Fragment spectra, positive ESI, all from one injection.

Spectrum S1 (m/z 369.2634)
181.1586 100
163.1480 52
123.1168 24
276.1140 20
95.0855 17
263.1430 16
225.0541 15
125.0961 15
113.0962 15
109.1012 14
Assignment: Ion formula probably C21H37O5+. Observed at 660 s.
Annotated peaks: 181.1586: C12H21O+ loss of C9H16O4; 163.1480: C12H19+; 125.0961: C8H13O+; 123.1168: C9H15+; 113.0962: C7H13O+; 109.1012: C8H13+; 95.0855: C7H11+
Possible structures for C21H38O6 [M+H-H2O]+ (probability): CCC(=O)C(C)C(O)C(C)C(=O)OC1C(C)C(C(C)C)OC(O)(CC)C1C (0.30); none of these (0.70)

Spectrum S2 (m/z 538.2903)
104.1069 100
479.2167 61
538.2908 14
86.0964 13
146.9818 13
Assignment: A weak lead: LPC 18:4, C26H46NO7P, [M+Na]+. Observed at 571 s.
Annotated peaks: 538.2908: precursor; 479.2167: C23H37NaO7P+ loss of C3H9N; 146.9818: C2H5NaO4P+; 104.1069: C5H14NO+; 86.0964: C5H12N+

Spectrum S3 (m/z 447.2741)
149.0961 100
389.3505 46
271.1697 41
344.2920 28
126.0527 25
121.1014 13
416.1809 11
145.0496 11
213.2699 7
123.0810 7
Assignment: Ion formula probably C26H39O6+. Observed at 617 s.
Annotated peaks: 271.1697: C18H23O2+ loss of C8H16O4; 149.0961: C10H13O+; 145.0496: C6H9O4+; 123.0810: C8H11O+; 121.1014: C9H13+

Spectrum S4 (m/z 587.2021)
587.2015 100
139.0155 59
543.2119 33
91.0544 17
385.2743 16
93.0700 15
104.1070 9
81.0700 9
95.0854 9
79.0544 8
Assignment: Mass differences fit CO2 to 543.2119. Low-mass fragments fit 104.1070 C5H14NO+, 95.0854 C7H11+, 93.0700 C7H9+, 91.0544 C7H7+, 81.0700 C6H9+, 79.0544 C6H7+. Commonly read as 104.1070 (choline), 91.0544 (benzyl or tropylium), though other structures fit. Formula: undetermined. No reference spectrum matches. Observed at 599 s.

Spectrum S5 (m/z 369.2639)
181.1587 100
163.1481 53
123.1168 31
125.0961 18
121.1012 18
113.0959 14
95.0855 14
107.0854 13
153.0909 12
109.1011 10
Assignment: Ion formula probably C21H37O5+. Observed at 630 s.
Annotated peaks: 181.1587: C12H21O+ loss of C9H16O4; 163.1481: C12H19+; 153.0909: C9H13O2+; 125.0961: C8H13O+; 123.1168: C9H15+; 121.1012: C9H13+; 113.0959: C7H13O+; 109.1011: C8H13+; 107.0854: C8H11+; 95.0855: C7H11+
Possible structures for C21H38O6 [M+H-H2O]+ (probability): CCC(=O)C(C)C(O)C(C)C(=O)OC1C(C)C(C(C)C)OC(O)(CC)C1C (0.30); none of these (0.70)

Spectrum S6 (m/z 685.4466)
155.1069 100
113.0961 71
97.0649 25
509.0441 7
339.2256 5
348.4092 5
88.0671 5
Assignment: Low-mass fragments fit 155.1069 C9H15O2+, 113.0961 C7H13O+, 97.0649 C6H9O+. Tentative formulas, best first: C44H61O6+ (score 0.43, explains 72%). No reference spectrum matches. Observed at 670 s.

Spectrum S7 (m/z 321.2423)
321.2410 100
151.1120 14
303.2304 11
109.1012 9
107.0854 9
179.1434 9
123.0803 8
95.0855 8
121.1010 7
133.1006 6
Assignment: Likely formula C20H32O3 ([M+H]+, ion C20H33O3+). Observed at 621 s.
Annotated peaks: 321.2410: precursor; 179.1434: C12H19O+ loss of C8H14O2; 151.1120: C10H15O+ loss of C10H18O2; 133.1006: C10H13+ loss of C10H20O3; 123.0803: C8H11O+ loss of C12H22O2; 121.1010: C9H13+; 109.1012: C8H13+; 107.0854: C8H11+; 95.0855: C7H11+
Possible structures for C20H32O3 [M+H]+ (probability): 11-(3,4-dimethyl-5-propylfuran-2-yl)undec-10-enoic acid, CCCc1oc(C=CCCCCCCCCC(=O)O)c(C)c1C (0.35); 6-Oxocativic acid, CC1=CC(=O)C2C(C)(C)CCCC2(C)C1CCC(C)CC(=O)O (0.16); none of these (0.49)

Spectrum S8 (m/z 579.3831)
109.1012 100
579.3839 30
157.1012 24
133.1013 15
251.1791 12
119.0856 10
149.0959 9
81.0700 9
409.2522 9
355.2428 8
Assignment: Tentative formulas, best first: C40H51O3+ (score 0.61, explains 100%). The first would be C40H50O3 as [M+H]+. Under C40H51O3+: peaks explained: 409.2522 C30H33O+, 355.2428 C27H31+, 251.1791 C19H23+, 157.1012 C12H13+, 149.0959 C10H13O+, 133.1013 C10H13+, 119.0856 C9H11+, 109.1012 C8H13+, 81.0700 C6H9+. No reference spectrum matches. Observed at 657 s.

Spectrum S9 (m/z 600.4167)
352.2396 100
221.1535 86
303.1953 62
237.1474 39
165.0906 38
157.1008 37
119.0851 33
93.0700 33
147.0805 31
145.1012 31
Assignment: Low-mass fragments fit 157.1008 C12H13+, 145.1012 C11H13+, 119.0851 C9H11+, 93.0700 C7H9+. Tentative formulas, best first: C36H59NO4P+ (score 0.12, explains 100%). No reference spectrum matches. Observed at 659 s.

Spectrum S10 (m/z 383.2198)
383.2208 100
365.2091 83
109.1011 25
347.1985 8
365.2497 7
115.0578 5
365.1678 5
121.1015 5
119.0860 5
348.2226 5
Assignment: Ion formula probably C22H32NaO4+. Observed at 565 s.
Annotated peaks: 383.2208: precursor; 365.2091: C22H30NaO3+ loss of H2O; 121.1015: C9H13+; 119.0860: C9H11+; 109.1011: C8H13+

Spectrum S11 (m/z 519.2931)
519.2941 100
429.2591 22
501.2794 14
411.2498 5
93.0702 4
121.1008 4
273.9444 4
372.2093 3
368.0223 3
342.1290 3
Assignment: Composition C27H44NaO8+; not identified further. This scan alone may not settle the call. Observed at 563 s.

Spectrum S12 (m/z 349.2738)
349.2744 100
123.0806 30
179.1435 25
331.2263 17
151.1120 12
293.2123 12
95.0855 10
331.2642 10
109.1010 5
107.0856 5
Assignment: A weak lead: FA 22:4;O, C22H36O3, [M+H]+. Observed at 642 s.
Annotated peaks: 349.2744: precursor; 331.2642: C22H35O2+ loss of H2O; 293.2123: C18H29O3+ loss of C4H8; 179.1435: C12H19O+ loss of C10H18O2; 151.1120: C10H15O+ loss of C12H22O2; 123.0806: C8H11O+; 109.1010: C8H13+; 107.0856: C8H11+; 95.0855: C7H11+

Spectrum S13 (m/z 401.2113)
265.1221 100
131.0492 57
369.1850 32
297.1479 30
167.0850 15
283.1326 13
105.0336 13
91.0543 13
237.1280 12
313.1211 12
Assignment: Mass differences fit CH4O to 369.1850. Tentative formulas, best first: C27H29O3+ (score 0.86, explains 97%). Under C27H29O3+: peaks explained: 369.1850 C26H25O2+, 313.1211 C22H17O2+, 297.1479 C19H21O3+, 283.1326 C18H19O3+, 265.1221 C18H17O2+, 237.1280 C17H17O+, 167.0850 C13H11+, 131.0492 C9H7O+, 105.0336 C7H5O+, 91.0543 C7H7+. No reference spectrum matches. Observed at 645 s.

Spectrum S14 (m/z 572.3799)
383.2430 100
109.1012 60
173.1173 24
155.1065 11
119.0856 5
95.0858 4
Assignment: Ion formula probably C30H54NO9+. Observed at 633 s.
Annotated peaks: 383.2430: C21H35O6+ loss of C9H19NO3; 173.1173: C9H17O3+; 155.1065: C9H15O2+; 119.0856: C9H11+; 109.1012: C8H13+; 95.0858: C7H11+

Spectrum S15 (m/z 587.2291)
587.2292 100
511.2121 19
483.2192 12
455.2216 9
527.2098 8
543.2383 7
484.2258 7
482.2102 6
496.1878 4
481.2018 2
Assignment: Likely formula C35H30N4O5 ([M+H]+, ion C35H31N4O5+). Class: Tetrapyrroles and derivatives. Observed at 646 s.
Annotated peaks: 587.2292: precursor; 543.2383: C34H31N4O3+ loss of CO2; 511.2121: C33H27N4O2+ loss of C2H4O3; 496.1878: C29H26N3O5+ loss of C6H5N; 483.2192: C32H27N4O+ loss of C3H4O4
Possible structures for C35H30N4O5 [M+H]+ (probability): C=CC1=C(C)c2cc3[nH]c(c(C=CC(=O)O)c3C)c3c4nc(cc5[nH]c(cc1n2)c(C)c5C=C)C(C)=C4C(=O)C3C(=O)OC (0.30); none of these (0.70)

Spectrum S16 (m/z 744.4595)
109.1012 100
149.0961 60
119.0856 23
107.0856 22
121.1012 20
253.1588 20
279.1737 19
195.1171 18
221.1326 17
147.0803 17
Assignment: Low-mass fragments fit 149.0961 C10H13O+, 121.1012 C9H13+, 119.0856 C9H11+, 109.1012 C8H13+, 107.0856 C8H11+. Tentative formulas, best first: C42H67NO8P+ (score 0.15, explains 100%). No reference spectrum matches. Observed at 657 s.

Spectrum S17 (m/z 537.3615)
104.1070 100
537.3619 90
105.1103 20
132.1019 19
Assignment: Ion formula probably C30H50NO7+. The selected precursor is its M+1 isotope peak. Observed at 593 s.

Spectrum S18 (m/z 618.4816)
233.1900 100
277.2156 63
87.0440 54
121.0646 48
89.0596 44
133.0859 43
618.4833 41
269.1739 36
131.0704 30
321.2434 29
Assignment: Low-mass fragments fit 133.0859 C6H13O3+, 131.0704 C6H11O3+, 121.0646 C8H9O+, 89.0596 C4H9O2+, 87.0440 C4H7O2+. Commonly read as 133.0859 (polyethylene glycol unit), 89.0596 (polyethylene glycol unit), though other structures fit. Formula: undetermined. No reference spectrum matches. Observed at 650 s.

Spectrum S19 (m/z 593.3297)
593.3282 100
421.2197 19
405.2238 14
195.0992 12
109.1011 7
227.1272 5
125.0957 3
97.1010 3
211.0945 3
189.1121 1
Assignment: Ion formula probably C30H50NaO10+. Observed at 613 s.
Annotated peaks: 593.3282: precursor; 421.2197: C21H34NaO7+ loss of C9H16O3; 405.2238: C21H34NaO6+ loss of C9H16O4; 227.1272: C12H19O4+; 211.0945: C9H16NaO4+; 195.0992: C9H16NaO3+; 189.1121: C9H17O4+; 125.0957: C8H13O+; 109.1011: C8H13+; 97.1010: C7H13+

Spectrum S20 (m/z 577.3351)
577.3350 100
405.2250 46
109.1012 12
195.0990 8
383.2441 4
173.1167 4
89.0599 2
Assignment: Ion formula probably C30H50NaO9+. Observed at 633 s.
Annotated peaks: 577.3350: precursor; 405.2250: C21H34NaO6+ loss of C9H16O3; 383.2441: C21H35O6+ loss of C9H15NaO3; 195.0990: C9H16NaO3+; 173.1167: C9H17O3+; 109.1012: C8H13+; 89.0599: C4H9O2+

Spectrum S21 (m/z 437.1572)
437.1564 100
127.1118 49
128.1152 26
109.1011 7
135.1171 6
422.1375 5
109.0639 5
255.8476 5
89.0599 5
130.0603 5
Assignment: Ion formula probably C23H26NaO7+. This ion alone may not settle the call. Observed at 619 s.
Annotated peaks: 437.1564: precursor; 135.1171: C10H15+; 127.1118: C8H15O+; 109.1011: C8H13+; 109.0639: C7H9O+; 89.0599: C4H9O2+

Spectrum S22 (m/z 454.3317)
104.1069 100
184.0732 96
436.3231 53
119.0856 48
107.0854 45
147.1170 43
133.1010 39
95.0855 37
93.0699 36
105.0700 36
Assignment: Low-mass fragments fit 147.1170 C11H15+, 133.1010 C10H13+, 119.0856 C9H11+, 107.0854 C8H11+, 105.0700 C8H9+, 104.1069 C5H14NO+, 95.0855 C7H11+, 93.0699 C7H9+. Commonly read as 104.1069 (choline), though other structures fit. Formula: undetermined. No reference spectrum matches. Observed at 560 s.

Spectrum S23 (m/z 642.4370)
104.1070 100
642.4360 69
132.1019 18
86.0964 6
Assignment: Ion formula probably C38H60NO7+. Observed at 641 s.
Annotated peaks: 642.4360: precursor; 132.1019: C6H14NO2+; 104.1070: C5H14NO+; 86.0964: C5H12N+
Possible structures for C38H59NO7 [M+H]+ (probability): CCC=CCC=CCC=CCC=CCC=CCC=CCC=CCC=CCCC(=O)OCC(O)COC(OCC[N+](C)(C)C)C(=O)[O-] (in silico) (0.14); none of these (0.86)

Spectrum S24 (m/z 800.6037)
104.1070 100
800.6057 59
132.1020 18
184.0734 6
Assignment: Ion formula probably C48H82NO8+. Observed at 647 s.
Annotated peaks: 800.6057: precursor; 132.1020: C6H14NO2+; 104.1070: C5H14NO+

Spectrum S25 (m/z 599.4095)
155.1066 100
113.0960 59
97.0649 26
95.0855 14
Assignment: Ion formula probably C40H55O4+. Observed at 673 s.
Annotated peaks: 155.1066: C9H15O2+; 113.0960: C7H13O+; 97.0649: C6H9O+; 95.0855: C7H11+

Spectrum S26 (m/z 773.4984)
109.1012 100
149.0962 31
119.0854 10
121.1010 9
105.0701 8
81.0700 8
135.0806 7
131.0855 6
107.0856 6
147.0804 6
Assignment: Tentatively 19'-Hexanoyloxyfucoxanthin, CCCCCC(=O)OCC(C=C=C1C(C)(C)CC(OC(C)=O)CC1(C)O)=CC=CC(C)=CC=CC=C(C)C=CC=C(C)C(=O)CC12OC1(C)CC(O)CC2(C)C or a related isomer (C48H68O8, [M+H]+). Observed at 670 s.
Annotated peaks: 149.0962: C10H13O+; 147.0804: C10H11O+; 135.0806: C9H11O+; 131.0855: C10H11+; 121.1010: C9H13+; 119.0854: C9H11+; 109.1012: C8H13+; 107.0856: C8H11+; 105.0701: C8H9+; 81.0700: C6H9+
Possible structures for C48H68O8 [M+H]+ (probability): 19'-Hexanoyloxyfucoxanthin, CCCCCC(=O)OCC(C=C=C1C(C)(C)CC(OC(C)=O)CC1(C)O)=CC=CC(C)=CC=CC=C(C)C=CC=C(C)C(=O)CC12OC1(C)CC(O)CC2(C)C (0.35); none of these (0.65)

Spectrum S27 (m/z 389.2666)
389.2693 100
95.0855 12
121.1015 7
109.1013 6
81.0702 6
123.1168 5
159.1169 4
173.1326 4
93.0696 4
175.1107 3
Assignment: Low-mass fragments fit 173.1326 C13H17+, 159.1169 C12H15+, 123.1168 C9H15+, 121.1015 C9H13+, 109.1013 C8H13+, 95.0855 C7H11+, 93.0696 C7H9+, 81.0702 C6H9+. Formula: undetermined. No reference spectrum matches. Observed at 613 s.

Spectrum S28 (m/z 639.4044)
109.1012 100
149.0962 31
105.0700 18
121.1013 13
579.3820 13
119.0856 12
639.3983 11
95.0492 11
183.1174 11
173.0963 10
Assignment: Likely formula C42H54O5 ([M+H]+, ion C42H55O5+). Observed at 669 s.
Annotated peaks: 639.3983: precursor; 579.3820: C40H51O3+ loss of C2H4O2; 183.1174: C14H15+; 173.0963: C12H13O+; 149.0962: C10H13O+; 121.1013: C9H13+; 119.0856: C9H11+; 109.1012: C8H13+; 105.0700: C8H9+; 95.0492: C6H7O+

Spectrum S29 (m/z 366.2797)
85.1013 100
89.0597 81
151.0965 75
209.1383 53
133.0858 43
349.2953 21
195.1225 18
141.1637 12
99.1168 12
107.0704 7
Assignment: Low-mass fragments fit 141.1637 C10H21+, 133.0858 C6H13O3+, 107.0704 C4H11O3+, 99.1168 C7H15+, 89.0597 C4H9O2+, 85.1013 C6H13+. Commonly read as 133.0858 (polyethylene glycol unit), 89.0597 (polyethylene glycol unit), though other structures fit. Formula: undetermined. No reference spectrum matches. Observed at 638 s.

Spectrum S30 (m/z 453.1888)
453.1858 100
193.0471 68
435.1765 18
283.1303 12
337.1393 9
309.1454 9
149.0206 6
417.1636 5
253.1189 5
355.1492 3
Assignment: Likely formula C24H30O7 ([M+Na]+, ion C24H30NaO7+). Observed at 557 s.
Annotated peaks: 453.1858: precursor; 435.1765: C24H28NaO6+ loss of H2O; 309.1454: C18H22NaO3+ loss of C6H8O4; 283.1303: C16H20NaO3+ loss of C8H10O4; 253.1189: C15H18NaO2+; 193.0471: C8H10NaO4+; 149.0206: C6H6NaO3+

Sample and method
Source given for the study: environmental samples
MS platform: Q Exactive
Material: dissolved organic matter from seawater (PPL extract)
Extract: solid phase extraction (PPL), methanol
Method: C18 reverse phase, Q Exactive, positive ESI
Project: Lab ETNP 2017 and 2018
Repository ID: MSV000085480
